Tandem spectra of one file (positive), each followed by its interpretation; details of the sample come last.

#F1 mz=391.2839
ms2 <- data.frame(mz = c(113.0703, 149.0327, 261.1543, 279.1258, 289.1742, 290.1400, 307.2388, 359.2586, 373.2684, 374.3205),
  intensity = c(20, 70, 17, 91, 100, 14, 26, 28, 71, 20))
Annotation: Tentative composition C24H39O4+. Some main peaks are unassigned, so the spectrum may be mixed. Observed at 10.7 min.

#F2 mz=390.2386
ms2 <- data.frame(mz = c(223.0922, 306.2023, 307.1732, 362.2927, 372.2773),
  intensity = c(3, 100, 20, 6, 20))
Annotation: Tentative composition C21H32N3O4+. This scan alone may not settle the call. Some main peaks are unassigned, so the spectrum may be mixed. Observed at 12.1 min.

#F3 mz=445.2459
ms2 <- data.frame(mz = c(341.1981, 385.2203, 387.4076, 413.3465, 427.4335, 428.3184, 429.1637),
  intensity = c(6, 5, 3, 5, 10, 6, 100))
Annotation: Reads as siloxane background ion. This scan alone may not settle the call. Observed at 11.4 min.

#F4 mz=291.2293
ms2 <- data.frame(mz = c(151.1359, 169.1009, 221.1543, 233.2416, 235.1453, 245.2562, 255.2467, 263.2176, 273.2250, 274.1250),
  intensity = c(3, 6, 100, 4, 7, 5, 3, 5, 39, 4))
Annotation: Ion formula C17H32NaO2+; adduct and structure open. This ion alone may not settle the call. Some main peaks are unassigned, so the spectrum may be mixed. Observed at 12.6 min.

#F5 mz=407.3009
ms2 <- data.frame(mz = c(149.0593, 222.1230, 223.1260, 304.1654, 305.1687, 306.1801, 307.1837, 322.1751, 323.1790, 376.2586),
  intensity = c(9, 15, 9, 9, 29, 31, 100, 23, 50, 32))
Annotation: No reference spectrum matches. Formula: undetermined. Precursor loses CH5N to 376.2586. Observed at 10.0 min.

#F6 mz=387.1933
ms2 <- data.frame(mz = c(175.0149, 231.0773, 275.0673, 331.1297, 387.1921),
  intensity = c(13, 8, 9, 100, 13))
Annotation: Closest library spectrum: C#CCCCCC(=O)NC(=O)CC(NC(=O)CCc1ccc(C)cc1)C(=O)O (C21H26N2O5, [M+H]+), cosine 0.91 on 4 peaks; too weak to name it. Formula candidates: C19H32O6P+ 0.12. Precursor loses C4H8 to 331.1297. Observed at 11.1 min.

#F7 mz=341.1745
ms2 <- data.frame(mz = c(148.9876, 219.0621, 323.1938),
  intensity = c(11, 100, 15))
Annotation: Ion formula C21H25O4+; adduct and structure open. This scan alone may not settle the call. Some main peaks are unassigned, so the spectrum may be mixed. Observed at 12.3 min.

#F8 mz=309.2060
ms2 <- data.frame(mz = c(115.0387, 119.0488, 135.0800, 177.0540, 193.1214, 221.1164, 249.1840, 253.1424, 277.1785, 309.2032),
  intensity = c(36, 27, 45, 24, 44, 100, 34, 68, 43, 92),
  label = c("C5H7O3+ loss of C13H22O", "C8H7O+ loss of C10H22O3", "C9H11O+ loss of C9H18O3", NA, "C12H17O2+ loss of C6H12O2", "C13H17O3+ loss of C5H12O", "C16H25O2+ loss of C2H4O2", "C14H21O4+ loss of C4H8", "C17H25O3+ loss of CH4O", "C18H29O4+ (precursor)"))
Annotation: Likely formula C18H28O4 ([M+H]+, ion C18H29O4+). Observed at 10.2 min.

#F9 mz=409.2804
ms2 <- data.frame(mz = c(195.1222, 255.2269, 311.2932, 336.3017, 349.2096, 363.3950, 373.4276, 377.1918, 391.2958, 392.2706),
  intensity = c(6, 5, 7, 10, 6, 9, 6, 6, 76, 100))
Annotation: Ion formula C21H37N4O4+; adduct and structure open. This ion alone may not settle the call. Some main peaks are unassigned, so the spectrum may be mixed. Observed at 11.7 min.

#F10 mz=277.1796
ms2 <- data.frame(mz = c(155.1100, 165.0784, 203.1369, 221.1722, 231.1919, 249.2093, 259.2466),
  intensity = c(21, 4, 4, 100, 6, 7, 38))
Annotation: Ion formula C17H25O3+; adduct and structure open. This scan alone may not settle the call. Some main peaks are unassigned, so the spectrum may be mixed. Observed at 11.3 min.

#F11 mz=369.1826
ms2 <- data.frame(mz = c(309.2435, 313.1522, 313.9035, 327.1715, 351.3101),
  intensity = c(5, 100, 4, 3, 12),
  label = c(NA, "C18H21N2O3+ loss of C3H4O", NA, NA, NA))
Annotation: Tentative composition C21H25N2O4+. This scan alone may not settle the call. Observed at 11.8 min.

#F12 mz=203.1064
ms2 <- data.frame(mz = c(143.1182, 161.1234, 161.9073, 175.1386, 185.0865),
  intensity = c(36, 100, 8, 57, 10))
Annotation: Ion formula C13H15O2+; adduct and structure open. This scan alone may not settle the call. Some main peaks are unassigned, so the spectrum may be mixed. Observed at 12.7 min.

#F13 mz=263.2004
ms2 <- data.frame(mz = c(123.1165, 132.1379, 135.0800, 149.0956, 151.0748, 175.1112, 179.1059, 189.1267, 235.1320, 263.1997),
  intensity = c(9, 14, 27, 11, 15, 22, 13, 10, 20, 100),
  label = c("C9H15+ loss of C8H12O2", NA, "C9H11O+ loss of C8H16O", "C10H13O+ loss of C7H14O", "C9H11O2+ loss of C8H16", "C12H15O+ loss of C5H12O", "C11H15O2+ loss of C6H12", "C13H17O+ loss of C4H10O", NA, "C17H27O2+ (precursor)"))
Annotation: Tentative composition C17H27O2+. Observed at 12.2 min.

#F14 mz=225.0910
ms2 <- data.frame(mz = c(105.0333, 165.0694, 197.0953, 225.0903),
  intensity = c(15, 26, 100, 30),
  label = c("C7H5O+ loss of C8H8O", "C13H9+ loss of C2H4O2", "C14H13O+ loss of CO", "C15H13O2+ (precursor)"))
Annotation: Tentatively methyl 2-hydroxy-2,2-diphenylacetate, COC(=O)C(O)(c1ccccc1)c1ccccc1 or a related isomer (C15H14O3, [M+H-H2O]+). Observed at 9.7 min.
Structure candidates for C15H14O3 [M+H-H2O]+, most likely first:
- 0.40 methyl 2-hydroxy-2,2-diphenylacetate, COC(=O)C(O)(c1ccccc1)c1ccccc1
- 0.60 not listed

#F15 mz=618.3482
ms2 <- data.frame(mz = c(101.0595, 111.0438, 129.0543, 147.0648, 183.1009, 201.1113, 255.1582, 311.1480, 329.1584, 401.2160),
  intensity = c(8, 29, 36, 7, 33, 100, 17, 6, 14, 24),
  label = c("C5H9O2+", "C6H7O2+", "C6H9O3+", "C6H11O4+", "C10H15O3+", "C10H17O4+", "C14H23O4+", "C16H23O6+", "C16H25O7+", "C20H33O8+"))
Annotation: [M+NH4]+ of C30H48O12, probably (AA-BD)3 cyclic, O=C1CCCCC(=O)OCCCCOC(=O)CCCCC(=O)OCCCCOC(=O)CCCCC(=O)OCCCCO1. Observed at 9.6 min.
Structure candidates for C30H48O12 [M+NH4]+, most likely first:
- 0.82 (AA-BD)3 cyclic, O=C1CCCCC(=O)OCCCCOC(=O)CCCCC(=O)OCCCCOC(=O)CCCCC(=O)OCCCCO1
- 0.18 not listed

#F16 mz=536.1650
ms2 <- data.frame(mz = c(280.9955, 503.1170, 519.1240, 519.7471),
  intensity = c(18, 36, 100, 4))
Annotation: Reads as siloxane background ion. This scan alone may not settle the call. Observed at 10.0 min.

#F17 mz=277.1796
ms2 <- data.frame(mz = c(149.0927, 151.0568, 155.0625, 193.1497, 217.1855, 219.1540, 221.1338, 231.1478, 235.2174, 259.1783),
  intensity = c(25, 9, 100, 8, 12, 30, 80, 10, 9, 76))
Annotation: Ion formula C17H25O3+; adduct and structure open. This scan alone may not settle the call. Some main peaks are unassigned, so the spectrum may be mixed. Observed at 12.6 min.

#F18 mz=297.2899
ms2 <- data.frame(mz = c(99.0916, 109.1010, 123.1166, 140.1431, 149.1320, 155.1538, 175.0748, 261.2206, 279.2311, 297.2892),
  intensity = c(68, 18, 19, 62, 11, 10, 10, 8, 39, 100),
  label = c("C5H11N2+ loss of C13H26O", "C8H13+ loss of C10H24N2O", "C9H15+ loss of C9H22N2O", "C9H18N+ loss of C9H19NO", "C11H17+ loss of C7H20N2O", "C9H19N2+ loss of C9H18O", NA, NA, NA, "C18H37N2O+ (precursor)"))
Annotation: Likely formula C18H36N2O ([M+H]+, ion C18H37N2O+). Observed at 11.3 min.
Structure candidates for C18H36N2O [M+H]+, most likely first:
- 0.16 N-(2,2,6,6-tetramethylpiperidin-4-yl)nonanamide, CCCCCCCCC(=O)NC1CC(C)(C)NC(C)(C)C1
- 0.14 CC1(C)CC(OC2CC(C)(C)NC(C)(C)C2)CC(C)(C)N1
- 0.10 CC1(C)CCCC(C)(C)N1N1C(C)(C)CC(O)CC1(C)C
- 0.60 not listed

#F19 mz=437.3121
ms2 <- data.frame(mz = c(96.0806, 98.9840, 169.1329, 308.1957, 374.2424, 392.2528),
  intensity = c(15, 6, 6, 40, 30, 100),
  label = c("C6H10N+", NA, "C9H17N2O+", "C16H26N3O3+ loss of C7H15NO", "C21H32N3O3+ loss of C2H9NO", "C21H34N3O4+ loss of C2H7N"))
Annotation: Tentative composition C23H41N4O4+. Observed at 12.0 min.

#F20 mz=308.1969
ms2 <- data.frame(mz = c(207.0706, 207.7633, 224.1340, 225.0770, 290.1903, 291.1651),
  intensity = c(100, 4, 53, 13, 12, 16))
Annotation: Ion formula C16H26N3O3+; adduct and structure open. This scan alone may not settle the call. Some main peaks are unassigned, so the spectrum may be mixed. Observed at 10.9 min.

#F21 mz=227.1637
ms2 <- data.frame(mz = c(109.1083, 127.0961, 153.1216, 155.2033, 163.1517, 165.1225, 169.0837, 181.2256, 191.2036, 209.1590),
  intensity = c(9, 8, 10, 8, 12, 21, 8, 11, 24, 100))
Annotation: Ion formula C13H23O3+; adduct and structure open. This scan alone may not settle the call. Some main peaks are unassigned, so the spectrum may be mixed. Observed at 11.5 min.

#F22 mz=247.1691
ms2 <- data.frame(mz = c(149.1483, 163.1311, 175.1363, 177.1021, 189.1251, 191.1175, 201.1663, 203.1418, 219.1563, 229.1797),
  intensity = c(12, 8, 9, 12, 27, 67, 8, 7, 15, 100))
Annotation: Ion formula C16H23O2+; adduct and structure open. This scan alone may not settle the call. Some main peaks are unassigned, so the spectrum may be mixed. Observed at 10.8 min.

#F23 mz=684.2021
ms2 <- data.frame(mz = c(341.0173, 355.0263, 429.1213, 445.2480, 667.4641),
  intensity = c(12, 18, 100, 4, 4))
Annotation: Reads as siloxane background ion. This scan alone may not settle the call. Observed at 10.8 min.

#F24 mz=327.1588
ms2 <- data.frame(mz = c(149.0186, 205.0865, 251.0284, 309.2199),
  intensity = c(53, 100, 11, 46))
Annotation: Tentative composition C20H23O4+. Observed at 10.2 min.

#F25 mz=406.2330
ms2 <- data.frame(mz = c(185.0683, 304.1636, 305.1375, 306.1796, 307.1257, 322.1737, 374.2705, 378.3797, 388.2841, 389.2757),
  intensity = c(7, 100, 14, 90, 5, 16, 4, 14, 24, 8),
  label = c(NA, "C16H22N3O3+ loss of C5H10O2", "C17H21O5+ loss of C4H11N3", "C16H24N3O3+ loss of C5H8O2", "C15H19N2O5+ loss of C6H13N", "C16H24N3O4+ loss of C5H8O", NA, NA, NA, NA))
Annotation: Tentative composition C21H32N3O5+. Observed at 10.5 min.

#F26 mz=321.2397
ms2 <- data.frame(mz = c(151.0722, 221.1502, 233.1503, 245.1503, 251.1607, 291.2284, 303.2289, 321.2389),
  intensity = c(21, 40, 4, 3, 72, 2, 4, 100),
  label = c("C7H12NaO2+ loss of C11H22O", "C12H22NaO2+ loss of C6H12O", "C13H22NaO2+ loss of C5H12O", NA, "C13H24NaO3+ loss of C5H10", NA, "C18H32NaO2+ loss of H2O", "C18H34NaO3+ (precursor)"))
Annotation: Tentative composition C18H34NaO3+. This spectrum alone may not be enough to confirm it. Observed at 11.3 min.

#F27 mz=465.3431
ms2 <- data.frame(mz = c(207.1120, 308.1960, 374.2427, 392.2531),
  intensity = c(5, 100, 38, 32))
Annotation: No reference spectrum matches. Formula candidates: C25H45N4O4+ 0.12. Observed at 11.1 min.

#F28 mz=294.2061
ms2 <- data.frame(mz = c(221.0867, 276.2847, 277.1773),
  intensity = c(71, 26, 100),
  label = c(NA, NA, "C17H25O3+ loss of NH3"))
Annotation: Tentative composition C17H28NO3+. Observed at 12.5 min.
Structure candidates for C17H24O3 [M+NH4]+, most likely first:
- 0.12 3,5-Di-tert-butyl-4-hydroxycinnamic acid, (E)-, CC(C)(C)c1cc(C=CC(=O)O)cc(C(C)(C)C)c1O
- 0.88 not listed

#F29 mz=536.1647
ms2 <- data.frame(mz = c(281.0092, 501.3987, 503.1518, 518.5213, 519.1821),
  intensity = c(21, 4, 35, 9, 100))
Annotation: Reads as siloxane background ion. This scan alone may not settle the call. Observed at 12.4 min.

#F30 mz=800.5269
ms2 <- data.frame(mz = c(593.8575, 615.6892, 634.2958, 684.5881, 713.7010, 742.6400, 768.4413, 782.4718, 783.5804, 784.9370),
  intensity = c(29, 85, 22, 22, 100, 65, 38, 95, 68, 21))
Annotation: Tentative composition C42H70N7O8+. This ion alone may not settle the call. Some main peaks are unassigned, so the spectrum may be mixed. Observed at 11.0 min.

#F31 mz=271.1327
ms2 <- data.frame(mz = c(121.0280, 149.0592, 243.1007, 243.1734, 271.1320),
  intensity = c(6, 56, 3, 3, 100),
  label = c("C7H5O2+ loss of C10H14O", "C9H9O2+ loss of C8H10O", "C15H15O3+ loss of C2H4", NA, "C17H19O3+ (precursor)"))
Annotation: Tentatively bis(4-ethoxyphenyl)methanone, CCOc1ccc(C(=O)c2ccc(OCC)cc2)cc1 or a related isomer (C17H18O3, [M+H]+). Observed at 12.1 min.
Structure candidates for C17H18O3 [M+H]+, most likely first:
- 0.44 bis(4-ethoxyphenyl)methanone, CCOc1ccc(C(=O)c2ccc(OCC)cc2)cc1
- 0.03 bis(3-ethyl-4-hydroxyphenyl)methanone, CCc1cc(C(=O)c2ccc(O)c(CC)c2)ccc1O
- 0.53 not listed

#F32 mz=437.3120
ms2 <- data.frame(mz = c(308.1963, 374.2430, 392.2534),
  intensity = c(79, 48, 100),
  label = c("C16H26N3O3+ loss of C7H15NO", "C21H32N3O3+ loss of C2H9NO", "C21H34N3O4+ loss of C2H7N"))
Annotation: Tentative composition C23H41N4O4+. Observed at 10.9 min.

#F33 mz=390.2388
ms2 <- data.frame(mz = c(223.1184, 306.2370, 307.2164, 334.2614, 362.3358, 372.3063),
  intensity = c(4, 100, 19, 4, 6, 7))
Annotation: Tentative composition C21H32N3O4+. This scan alone may not settle the call. Some main peaks are unassigned, so the spectrum may be mixed. Observed at 11.1 min.

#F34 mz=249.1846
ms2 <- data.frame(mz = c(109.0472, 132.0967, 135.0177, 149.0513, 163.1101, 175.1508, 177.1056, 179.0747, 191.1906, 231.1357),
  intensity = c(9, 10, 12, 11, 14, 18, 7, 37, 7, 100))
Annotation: Ion formula C16H25O2+; adduct and structure open. This scan alone may not settle the call. Some main peaks are unassigned, so the spectrum may be mixed. Observed at 10.6 min.

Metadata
Organism: Homo sapiens
Instrument: LTQ Orbitrap Velos
Preparation in this study: MPLEx chloroform/methanol extraction of cells, lipid (organic) phase dried; LC-MS/MS lipidomics in positive mode on a C18 HSS T3 column, LTQ Orbitrap Velos.
Sample: material: primary lung fibroblasts; method: lipidomics LC-MS/MS, HSST3 column, positive mode; time: 12 h; treatment: mock infection (control)
Title: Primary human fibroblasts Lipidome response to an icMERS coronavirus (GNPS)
